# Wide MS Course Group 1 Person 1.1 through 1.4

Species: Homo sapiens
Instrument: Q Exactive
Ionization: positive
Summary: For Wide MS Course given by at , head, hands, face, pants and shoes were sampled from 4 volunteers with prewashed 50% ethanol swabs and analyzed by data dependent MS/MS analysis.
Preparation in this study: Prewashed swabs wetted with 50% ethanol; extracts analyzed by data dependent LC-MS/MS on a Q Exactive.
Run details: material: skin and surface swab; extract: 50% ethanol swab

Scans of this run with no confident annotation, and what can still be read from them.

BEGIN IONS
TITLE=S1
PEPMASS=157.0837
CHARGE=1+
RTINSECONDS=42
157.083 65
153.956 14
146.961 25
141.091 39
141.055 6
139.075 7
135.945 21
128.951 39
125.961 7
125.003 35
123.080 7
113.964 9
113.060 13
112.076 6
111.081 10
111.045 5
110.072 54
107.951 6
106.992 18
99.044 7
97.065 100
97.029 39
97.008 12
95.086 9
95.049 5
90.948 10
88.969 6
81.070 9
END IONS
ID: Tentative composition C6H14NaO3+. The call may need more than this one scan. Much of the strong signal is not assigned to this ion.

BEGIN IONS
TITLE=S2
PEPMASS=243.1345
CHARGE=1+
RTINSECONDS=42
217.096 8
198.134 8
197.128 57 C10H17N2O2+ loss of CH2O2
181.088 8
175.030 10
173.014 8
157.019 10
151.077 9
132.102 63 C6H14NO2+ loss of C5H5NO2
129.104 10
129.068 12
127.077 16
123.118 10
123.082 8
110.073 8
109.066 10
107.087 8
102.092 27 C5H12NO+ loss of C6H7NO3
99.044 14 C5H7O2+ loss of C6H12N2O2
95.050 12
86.097 100 C5H12N+ loss of C6H7NO4
86.061 9
85.030 9
84.960 15
84.081 13 C5H10N+ loss of C6H9NO4
84.045 65 C4H6NO+ loss of C7H13NO3
83.050 9
81.071 13
END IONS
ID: Tentative composition C11H19N2O4+. This scan alone may not settle the call. (p = 0.72)

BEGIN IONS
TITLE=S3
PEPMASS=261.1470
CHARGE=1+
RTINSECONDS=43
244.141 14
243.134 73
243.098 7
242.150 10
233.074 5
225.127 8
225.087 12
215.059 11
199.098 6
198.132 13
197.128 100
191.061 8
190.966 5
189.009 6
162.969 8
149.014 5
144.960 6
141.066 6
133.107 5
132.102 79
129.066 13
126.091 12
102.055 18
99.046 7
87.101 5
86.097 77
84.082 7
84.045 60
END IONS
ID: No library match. Formula: undetermined. Small ions: 126.091 C7H12NO+, 86.097 C5H12N+, 84.045 C4H6NO+. Commonly read as 86.097 (leucine or isoleucine immonium), 84.045 (glutamate or glutamine fragment), though other structures fit.

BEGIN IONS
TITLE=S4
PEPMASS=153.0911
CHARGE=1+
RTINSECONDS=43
153.091 20 C9H13O2+ precursor
137.059 8 C8H9O2+ loss of CH4
137.023 18
135.081 9 C9H11O+ loss of H2O
131.974 28
130.982 10
125.060 22 C7H9O2+ loss of C2H4
113.964 67
111.081 41 C7H11O+ loss of C2H2O
111.044 33 C6H7O2+ loss of C3H6
109.959 7
109.101 9 C8H13+ loss of CO2
109.065 33 C7H9O+ loss of C2H4O
107.086 9 C8H11+ loss of CH2O2
107.049 8 C7H7O+ loss of C2H6O
105.039 9
99.044 15 C5H7O2+ loss of C4H6
97.065 20 C6H9O+ loss of C3H4O
95.086 12 C7H11+ loss of C2H2O2
95.050 100 C6H7O+ loss of C3H6O
93.070 18 C7H9+ loss of C2H4O2
90.948 12
85.065 7 C5H9O+ loss of C4H4O
85.029 7 C4H5O2+ loss of C5H8
83.050 10 C5H7O+ loss of C4H6O
81.070 18 C6H9+ loss of C3H4O2
81.034 12 C5H5O+ loss of C4H8O
79.055 11 C6H7+ loss of C3H6O2
END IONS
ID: Ion C9H13O2+, likely [M+H]+ of C9H12O2; structure open. (p = 0.70)

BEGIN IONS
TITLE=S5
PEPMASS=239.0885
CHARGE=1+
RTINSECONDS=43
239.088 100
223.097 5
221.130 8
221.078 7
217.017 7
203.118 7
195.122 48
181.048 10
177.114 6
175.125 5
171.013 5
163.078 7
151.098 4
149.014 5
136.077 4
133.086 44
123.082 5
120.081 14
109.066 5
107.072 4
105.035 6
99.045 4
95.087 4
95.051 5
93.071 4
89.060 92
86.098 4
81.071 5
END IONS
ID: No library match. Formula: undetermined. Small ions: 133.086 C6H13O3+, 89.060 C4H9O2+. Commonly read as 133.086 (polyethylene glycol unit), 89.060 (polyethylene glycol unit), though other structures fit.

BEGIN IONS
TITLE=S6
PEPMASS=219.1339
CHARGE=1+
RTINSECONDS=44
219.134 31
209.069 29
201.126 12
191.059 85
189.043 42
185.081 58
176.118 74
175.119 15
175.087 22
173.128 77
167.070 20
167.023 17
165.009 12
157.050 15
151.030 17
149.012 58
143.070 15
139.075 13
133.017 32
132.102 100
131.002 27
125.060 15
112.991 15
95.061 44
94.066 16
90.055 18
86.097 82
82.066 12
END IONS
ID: Tentatively Serylleucine, CC(C)CC(NC(=O)C(N)CO)C(=O)O or a related isomer (C9H18N2O4, [M+H]+). Much of the strong signal is not assigned to this ion.

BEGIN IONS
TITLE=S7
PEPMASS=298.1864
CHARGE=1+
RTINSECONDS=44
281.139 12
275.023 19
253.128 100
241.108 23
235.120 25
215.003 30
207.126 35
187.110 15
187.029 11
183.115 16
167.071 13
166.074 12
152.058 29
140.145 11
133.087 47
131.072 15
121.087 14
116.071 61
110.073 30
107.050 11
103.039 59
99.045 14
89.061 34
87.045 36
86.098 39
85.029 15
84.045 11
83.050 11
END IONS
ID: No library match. Formula: undetermined. Losses from the precursor: C2H7N to 253.128.

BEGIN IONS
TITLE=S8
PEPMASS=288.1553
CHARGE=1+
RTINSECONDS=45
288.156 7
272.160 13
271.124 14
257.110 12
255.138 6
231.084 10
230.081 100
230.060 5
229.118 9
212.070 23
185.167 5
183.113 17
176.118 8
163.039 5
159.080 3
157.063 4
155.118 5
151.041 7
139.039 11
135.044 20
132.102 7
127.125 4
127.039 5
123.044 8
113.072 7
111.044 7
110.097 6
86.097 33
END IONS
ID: Tentative composition C12H22N3O5+. Another ion of the same compound would help confirm this. Much of the strong signal is not assigned to this ion.

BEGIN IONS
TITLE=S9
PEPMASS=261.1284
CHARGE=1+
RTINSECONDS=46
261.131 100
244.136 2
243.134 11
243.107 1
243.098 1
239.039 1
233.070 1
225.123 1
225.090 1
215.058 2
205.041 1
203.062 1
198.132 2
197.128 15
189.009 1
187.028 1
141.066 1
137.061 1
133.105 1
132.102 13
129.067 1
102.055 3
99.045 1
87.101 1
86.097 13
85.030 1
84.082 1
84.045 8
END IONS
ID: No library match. Formula: undetermined. Small ions: 141.066 C6H9N2O2+, 132.102 C6H14NO2+, 102.055 C4H8NO2+, 86.097 C5H12N+, 84.045 C4H6NO+. Commonly read as 86.097 (leucine or isoleucine immonium), 84.045 (glutamate or glutamine fragment), though other structures fit.

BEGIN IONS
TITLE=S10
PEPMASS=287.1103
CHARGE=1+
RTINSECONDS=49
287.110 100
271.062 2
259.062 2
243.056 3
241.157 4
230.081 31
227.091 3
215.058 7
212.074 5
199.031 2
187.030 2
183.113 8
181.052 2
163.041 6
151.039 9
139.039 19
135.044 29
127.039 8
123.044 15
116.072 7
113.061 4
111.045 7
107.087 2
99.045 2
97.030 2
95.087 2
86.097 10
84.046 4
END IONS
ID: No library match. Formula: undetermined. Losses from the precursor: C2H4O2 to 227.091. Small ions: 123.044 C7H7O2+, 86.097 C5H12N+. Commonly read as 86.097 (leucine or isoleucine immonium), though other structures fit.

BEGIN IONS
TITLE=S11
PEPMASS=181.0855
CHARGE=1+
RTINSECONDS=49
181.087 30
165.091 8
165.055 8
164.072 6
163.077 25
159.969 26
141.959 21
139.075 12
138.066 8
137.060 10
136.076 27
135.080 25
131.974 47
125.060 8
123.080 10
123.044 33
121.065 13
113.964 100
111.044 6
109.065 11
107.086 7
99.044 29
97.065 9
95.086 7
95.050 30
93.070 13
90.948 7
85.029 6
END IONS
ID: Tentative composition C10H13O3+.

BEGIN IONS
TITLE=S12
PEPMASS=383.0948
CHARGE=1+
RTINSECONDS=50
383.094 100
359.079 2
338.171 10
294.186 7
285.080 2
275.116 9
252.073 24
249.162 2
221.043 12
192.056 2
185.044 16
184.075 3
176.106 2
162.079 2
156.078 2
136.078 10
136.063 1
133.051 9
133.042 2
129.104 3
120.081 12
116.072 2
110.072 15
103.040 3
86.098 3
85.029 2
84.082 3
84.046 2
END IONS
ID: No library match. Formula: undetermined. Losses from the precursor: C6H10O5 to 221.043. Small ions: 133.051 C6H5N4+, 120.081 C8H10N+, 110.072 C5H8N3+. Commonly read as 120.081 (phenylalanine immonium), 110.072 (histidine immonium), though other structures fit.

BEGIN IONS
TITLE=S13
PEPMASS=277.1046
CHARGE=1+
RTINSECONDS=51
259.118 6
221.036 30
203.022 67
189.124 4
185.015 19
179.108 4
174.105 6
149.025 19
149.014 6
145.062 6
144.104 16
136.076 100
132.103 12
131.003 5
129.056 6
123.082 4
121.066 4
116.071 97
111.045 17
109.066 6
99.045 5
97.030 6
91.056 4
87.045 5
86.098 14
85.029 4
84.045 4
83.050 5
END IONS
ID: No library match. Formula: undetermined. Small ions: 136.076 C8H10NO+, 116.071 C5H10NO2+. Commonly read as 136.076 (tyrosine immonium), though other structures fit.

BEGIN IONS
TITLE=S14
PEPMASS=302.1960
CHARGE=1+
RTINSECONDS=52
302.196 70 C15H28NO5+ precursor
286.176 5
185.165 4
181.050 3
165.055 3
159.113 4
151.039 23 C8H7O3+ loss of C7H21NO2
147.044 4
143.118 5
139.039 3
137.060 5 C8H9O2+ loss of C7H19NO3
129.102 4
128.107 4 C7H14NO+ loss of C8H14O4
124.120 3
123.117 26 C9H15+ loss of C6H13NO5
123.044 9 C7H7O2+ loss of C8H21NO3
103.095 6
102.092 100 C5H12NO+
86.097 12 C5H12N+
84.081 6 C5H10N+ tetrahydropyridinium (piperidine type)
81.070 6 C6H9+
END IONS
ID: Likely CC1(C)CC(OC(=O)CCC(=O)O)CC(C)(C)N1CCO (C15H27NO5, [M+H]+). (p = 0.71).
Chance of each structure for C15H27NO5 [M+H]+: CC1(C)CC(OC(=O)CCC(=O)O)CC(C)(C)N1CCO (0.71); something else (0.29)

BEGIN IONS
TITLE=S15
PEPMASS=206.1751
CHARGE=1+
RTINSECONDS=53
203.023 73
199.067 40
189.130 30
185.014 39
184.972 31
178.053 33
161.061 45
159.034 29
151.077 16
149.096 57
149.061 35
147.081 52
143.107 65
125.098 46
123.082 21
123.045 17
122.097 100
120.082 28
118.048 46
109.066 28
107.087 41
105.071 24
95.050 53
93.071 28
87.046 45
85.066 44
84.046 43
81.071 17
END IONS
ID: Tentative composition C10H24NO3+. Much of the strong signal is not assigned to this ion.

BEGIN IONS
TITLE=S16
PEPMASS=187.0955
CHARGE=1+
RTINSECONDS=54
187.096 28 C9H15O4+ precursor
181.951 10
169.086 25 C9H13O3+ loss of H2O
164.987 21
163.940 13
151.075 16 C9H11O2+ loss of 2 H2O
144.102 10
142.095 11
141.996 59
141.091 100 C8H13O2+ loss of CH2O2
127.075 41 C7H11O2+ loss of C2H4O2
126.091 68
123.081 35 C8H11O+ loss of CH2O2 + H2O
118.046 23
113.060 20 C6H9O2+ loss of C3H6O2
111.044 15 C6H7O2+ loss of C3H8O2
109.065 42 C7H9O+ loss of C2H6O3
99.081 49 C6H11O+ loss of C3H4O3
98.097 20
97.065 12 C6H9O+ loss of C3H6O3
96.045 30
95.086 24 C7H11+ loss of C2H4O4
95.051 17
88.022 14
85.065 30 C5H9O+ loss of C4H6O3
83.086 20 C6H11+ loss of C3H4O4
81.070 73 C6H9+ loss of C3H6O4
79.056 10
END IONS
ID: Ion C9H15O4+, likely [M+H]+ of C9H14O4; structure open. (p = 0.80)

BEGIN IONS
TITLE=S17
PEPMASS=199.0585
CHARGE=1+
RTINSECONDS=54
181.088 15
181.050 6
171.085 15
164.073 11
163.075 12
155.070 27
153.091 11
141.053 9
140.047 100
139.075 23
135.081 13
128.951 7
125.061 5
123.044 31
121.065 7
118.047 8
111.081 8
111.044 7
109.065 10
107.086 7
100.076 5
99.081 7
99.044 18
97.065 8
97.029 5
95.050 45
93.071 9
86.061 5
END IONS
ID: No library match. Formula: undetermined. Small ions: 155.070 C8H11O3+, 123.044 C7H7O2+, 121.065 C8H9O+, 111.081 C7H11O+, 109.065 C7H9O+, 99.081 C6H11O+, 99.044 C5H7O2+, 97.065 C6H9O+.

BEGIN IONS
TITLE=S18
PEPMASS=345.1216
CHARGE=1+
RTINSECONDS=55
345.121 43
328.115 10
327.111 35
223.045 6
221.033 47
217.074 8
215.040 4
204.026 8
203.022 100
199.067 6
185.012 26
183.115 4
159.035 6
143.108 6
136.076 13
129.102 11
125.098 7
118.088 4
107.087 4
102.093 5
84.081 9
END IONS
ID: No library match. Formula: undetermined. Losses from the precursor: H2O to 327.111. Small ions: 136.076 C8H10NO+, 129.102 C6H13N2O+, 84.081 C5H10N+.

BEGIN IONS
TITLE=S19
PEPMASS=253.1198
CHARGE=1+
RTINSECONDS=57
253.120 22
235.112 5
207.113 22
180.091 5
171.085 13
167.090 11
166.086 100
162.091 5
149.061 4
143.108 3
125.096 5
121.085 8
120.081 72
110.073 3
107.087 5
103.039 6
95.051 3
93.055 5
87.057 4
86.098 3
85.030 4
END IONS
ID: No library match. Formula: undetermined. Small ions: 125.096 C8H13O+, 120.081 C8H10N+, 103.039 C4H7O3+, 93.055 C3H9O3+. Commonly read as 120.081 (phenylalanine immonium), though other structures fit.
